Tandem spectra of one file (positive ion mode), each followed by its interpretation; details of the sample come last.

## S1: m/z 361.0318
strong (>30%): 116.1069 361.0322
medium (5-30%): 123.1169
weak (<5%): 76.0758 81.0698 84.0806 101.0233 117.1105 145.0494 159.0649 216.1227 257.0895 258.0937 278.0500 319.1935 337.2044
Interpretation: Low-mass fragments fit 145.0494 C6H9O4+, 123.1169 C9H15+, 116.1069 C6H14NO+, 84.0806 C5H10N+, 81.0698 C6H9+, 76.0758 C3H10NO+. Formula: undetermined. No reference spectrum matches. Elutes at 1.8 min.

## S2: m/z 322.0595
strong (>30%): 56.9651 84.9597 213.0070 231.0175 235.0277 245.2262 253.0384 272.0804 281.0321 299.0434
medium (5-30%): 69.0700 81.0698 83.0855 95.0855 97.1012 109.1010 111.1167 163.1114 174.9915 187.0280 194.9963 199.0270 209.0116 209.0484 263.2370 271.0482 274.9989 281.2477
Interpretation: Likely calcium adduct ion: CaC13H16NO6+. Elutes at 2.0 min.

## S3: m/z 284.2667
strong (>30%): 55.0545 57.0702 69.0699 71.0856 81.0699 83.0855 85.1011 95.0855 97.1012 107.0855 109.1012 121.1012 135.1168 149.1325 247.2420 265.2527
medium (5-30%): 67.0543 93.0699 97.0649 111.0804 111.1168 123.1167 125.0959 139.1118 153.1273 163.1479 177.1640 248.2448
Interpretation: Tentative composition C18H35O2+. The selected precursor is its M+1 isotope peak. Elutes at 1.8 min.

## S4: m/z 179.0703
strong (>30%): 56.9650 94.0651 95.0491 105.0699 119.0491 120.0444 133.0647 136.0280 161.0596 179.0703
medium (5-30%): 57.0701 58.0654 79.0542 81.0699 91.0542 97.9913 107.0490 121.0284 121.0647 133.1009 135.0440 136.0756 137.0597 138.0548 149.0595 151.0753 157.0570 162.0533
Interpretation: Likely formula C10H10O3 ([M+H]+, ion C10H11O3+). Elutes at 1.9 min.
Peak formulas, by exact mass: 79.0542 C6H7+ | 81.0699 C6H9+ | 91.0542 C7H7+ | 95.0491 C6H7O+ | 105.0699 C8H9+ | 107.0490 C7H7O+ | 119.0491 C8H7O+ | 121.0284 C7H5O2+ | 121.0647 C8H9O+ | 133.0647 C9H9O+ | 135.0440 C8H7O2+ | 137.0597 C8H9O2+ | 149.0595 C9H9O2+ | 151.0753 C9H11O2+ | 161.0596 C10H9O2+ | 179.0703 C10H11O3+ (precursor)

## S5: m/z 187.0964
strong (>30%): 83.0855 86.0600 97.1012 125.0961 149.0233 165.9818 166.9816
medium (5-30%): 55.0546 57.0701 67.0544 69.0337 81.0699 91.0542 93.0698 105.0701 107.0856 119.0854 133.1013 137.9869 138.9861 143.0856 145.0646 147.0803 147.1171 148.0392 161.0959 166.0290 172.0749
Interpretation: Tentative composition C9H15O4+. Elutes at 2.0 min.
Peak formulas, by exact mass: 55.0546 C4H7+ | 57.0701 C4H9+ | 67.0544 C5H7+ | 69.0337 C4H5O+ | 81.0699 C6H9+ | 83.0855 C6H11+ | 91.0542 C7H7+ | 93.0698 C7H9+ | 97.1012 C7H13+ | 105.0701 C8H9+ | 107.0856 C8H11+ | 125.0961 C8H13O+

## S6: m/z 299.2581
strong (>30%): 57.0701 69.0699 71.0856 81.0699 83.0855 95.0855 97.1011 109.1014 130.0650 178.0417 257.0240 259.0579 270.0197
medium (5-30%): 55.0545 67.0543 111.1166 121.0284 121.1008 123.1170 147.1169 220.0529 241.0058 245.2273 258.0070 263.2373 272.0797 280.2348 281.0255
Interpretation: Ion formula C18H35O3+; adduct and structure open. Elutes at 1.9 min.
Peak formulas, by exact mass: 55.0545 C4H7+ | 57.0701 C4H9+ | 67.0543 C5H7+ | 69.0699 C5H9+ | 71.0856 C5H11+ | 81.0699 C6H9+ | 83.0855 C6H11+ | 95.0855 C7H11+ | 97.1011 C7H13+ | 109.1014 C8H13+ | 111.1166 C8H15+ | 121.1008 C9H13+ | 123.1170 C9H15+ | 147.1169 C11H15+ | 245.2273 C18H29+ | 263.2373 C18H31O+

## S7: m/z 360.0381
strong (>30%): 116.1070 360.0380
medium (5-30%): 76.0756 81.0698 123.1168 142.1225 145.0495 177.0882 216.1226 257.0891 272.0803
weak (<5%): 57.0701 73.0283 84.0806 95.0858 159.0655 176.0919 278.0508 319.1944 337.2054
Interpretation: Low-mass fragments fit 145.0495 C6H9O4+, 142.1225 C8H16NO+, 123.1168 C9H15+, 116.1070 C6H14NO+, 81.0698 C6H9+, 76.0756 C3H10NO+. Ranked ion formulas (unconfirmed): C12H17ClNNaO6P+ (82% of fragment height). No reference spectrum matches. Elutes at 2.0 min.

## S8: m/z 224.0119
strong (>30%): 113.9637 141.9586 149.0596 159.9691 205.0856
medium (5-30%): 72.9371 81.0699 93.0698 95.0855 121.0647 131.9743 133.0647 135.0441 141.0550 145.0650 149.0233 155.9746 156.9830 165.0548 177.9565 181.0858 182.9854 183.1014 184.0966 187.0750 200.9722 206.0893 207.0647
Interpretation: Likely iron adduct ion: FeC7H10N3O2+. Elutes at 1.9 min.

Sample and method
Organism or sample type: Alternaria
Instrument: Q Exactive
Sample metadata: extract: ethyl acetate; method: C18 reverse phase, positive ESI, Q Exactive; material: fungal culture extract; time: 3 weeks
Study: Chemical and Genetic Fungal Diversity
